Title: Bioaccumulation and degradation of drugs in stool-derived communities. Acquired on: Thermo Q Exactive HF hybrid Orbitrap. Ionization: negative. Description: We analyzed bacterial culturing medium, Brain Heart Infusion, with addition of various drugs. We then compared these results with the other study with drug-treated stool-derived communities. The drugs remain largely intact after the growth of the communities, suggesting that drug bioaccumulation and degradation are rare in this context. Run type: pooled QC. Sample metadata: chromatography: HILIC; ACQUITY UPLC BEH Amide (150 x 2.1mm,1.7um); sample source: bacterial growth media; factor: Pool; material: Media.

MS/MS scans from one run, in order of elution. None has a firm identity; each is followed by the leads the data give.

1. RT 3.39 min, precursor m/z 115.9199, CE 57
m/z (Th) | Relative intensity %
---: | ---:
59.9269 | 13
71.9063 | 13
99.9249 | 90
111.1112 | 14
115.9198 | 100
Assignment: Reads as inorganic or metal-containing ion. The spectrum may be mixed.

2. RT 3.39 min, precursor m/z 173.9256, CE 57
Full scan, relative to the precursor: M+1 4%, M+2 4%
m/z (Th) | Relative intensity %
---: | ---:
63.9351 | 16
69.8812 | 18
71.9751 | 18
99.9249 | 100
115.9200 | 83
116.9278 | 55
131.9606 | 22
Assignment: Reads as metal adduct ion.

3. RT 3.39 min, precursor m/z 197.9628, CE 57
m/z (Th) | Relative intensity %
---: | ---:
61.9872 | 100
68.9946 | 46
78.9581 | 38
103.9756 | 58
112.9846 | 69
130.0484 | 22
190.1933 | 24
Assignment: Probably not a sample metabolite as such: salt cluster ion, C2NO5F3Na-.

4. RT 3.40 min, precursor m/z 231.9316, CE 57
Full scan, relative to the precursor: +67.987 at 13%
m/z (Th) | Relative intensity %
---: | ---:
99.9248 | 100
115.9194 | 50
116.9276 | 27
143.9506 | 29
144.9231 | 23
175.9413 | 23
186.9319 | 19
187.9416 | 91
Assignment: Reads as inorganic or metal-containing ion.

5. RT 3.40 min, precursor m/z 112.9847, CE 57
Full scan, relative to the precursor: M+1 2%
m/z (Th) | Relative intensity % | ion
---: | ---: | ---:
68.9948 | 100 | CF3- (loss of CO2)
70.0379 | 1 | 
112.9846 | 5 | precursor
Assignment: Likely Trifluoroacetic acid, O=C(O)C(F)(F)F (C2HF3O2, [M-H]-).
Chance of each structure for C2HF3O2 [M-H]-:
- Trifluoroacetic acid, O=C(O)C(F)(F)F, p=0.77
- other, p=0.23

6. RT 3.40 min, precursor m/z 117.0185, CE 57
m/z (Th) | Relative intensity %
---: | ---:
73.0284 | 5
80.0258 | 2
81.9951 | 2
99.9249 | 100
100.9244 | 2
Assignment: Composition C4H5O4-; not identified further. The spectrum may be mixed.

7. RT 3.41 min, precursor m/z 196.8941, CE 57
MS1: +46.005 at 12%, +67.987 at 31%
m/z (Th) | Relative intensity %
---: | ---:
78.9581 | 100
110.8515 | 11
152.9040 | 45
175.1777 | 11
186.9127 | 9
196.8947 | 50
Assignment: Reads as inorganic or metal-containing ion.

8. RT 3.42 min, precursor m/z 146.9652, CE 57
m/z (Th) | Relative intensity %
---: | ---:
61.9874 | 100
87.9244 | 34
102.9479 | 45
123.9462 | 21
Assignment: Reads as inorganic or metal-containing ion. The spectrum may be mixed.

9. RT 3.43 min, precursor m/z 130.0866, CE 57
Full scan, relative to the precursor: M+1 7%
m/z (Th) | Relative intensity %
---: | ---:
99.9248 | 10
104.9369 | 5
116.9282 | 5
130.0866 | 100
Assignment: Best ion formula, uncertain: C6H12NO2-. This scan alone may not settle the call.

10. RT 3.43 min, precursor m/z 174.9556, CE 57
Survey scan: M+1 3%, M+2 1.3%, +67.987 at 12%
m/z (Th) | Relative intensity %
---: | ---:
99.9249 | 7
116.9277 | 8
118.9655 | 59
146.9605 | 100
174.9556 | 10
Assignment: Probably not a sample metabolite as such: calcium adduct ion, CaC3H3O6-.

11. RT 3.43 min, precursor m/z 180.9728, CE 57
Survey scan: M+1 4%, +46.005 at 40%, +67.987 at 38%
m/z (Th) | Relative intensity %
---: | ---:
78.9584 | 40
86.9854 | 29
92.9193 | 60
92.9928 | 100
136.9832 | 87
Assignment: Reads as inorganic or metal-containing ion.

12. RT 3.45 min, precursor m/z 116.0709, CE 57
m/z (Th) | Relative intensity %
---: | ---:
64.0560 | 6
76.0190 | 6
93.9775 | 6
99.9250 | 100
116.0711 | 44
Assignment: Best ion formula, uncertain: C5H10NO2-. The spectrum may be mixed.

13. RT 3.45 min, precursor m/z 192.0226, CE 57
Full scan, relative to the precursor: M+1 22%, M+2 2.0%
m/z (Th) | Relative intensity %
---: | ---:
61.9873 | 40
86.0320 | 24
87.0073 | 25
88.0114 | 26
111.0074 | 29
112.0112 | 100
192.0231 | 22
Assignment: Composition C6H7O7-; not identified further. The selected precursor is its M+1 isotope peak.

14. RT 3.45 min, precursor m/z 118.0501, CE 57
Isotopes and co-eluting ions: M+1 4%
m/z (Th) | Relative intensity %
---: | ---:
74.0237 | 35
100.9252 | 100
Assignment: Composition C4H8NO3-; not identified further. This scan alone may not settle the call.

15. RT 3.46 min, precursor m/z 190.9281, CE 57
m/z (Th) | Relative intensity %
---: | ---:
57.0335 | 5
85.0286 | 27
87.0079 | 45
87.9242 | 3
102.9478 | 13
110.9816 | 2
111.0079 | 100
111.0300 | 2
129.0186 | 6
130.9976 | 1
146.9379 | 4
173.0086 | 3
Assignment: Reads as inorganic or metal-containing ion. This scan alone may not settle the call. The spectrum may be mixed.
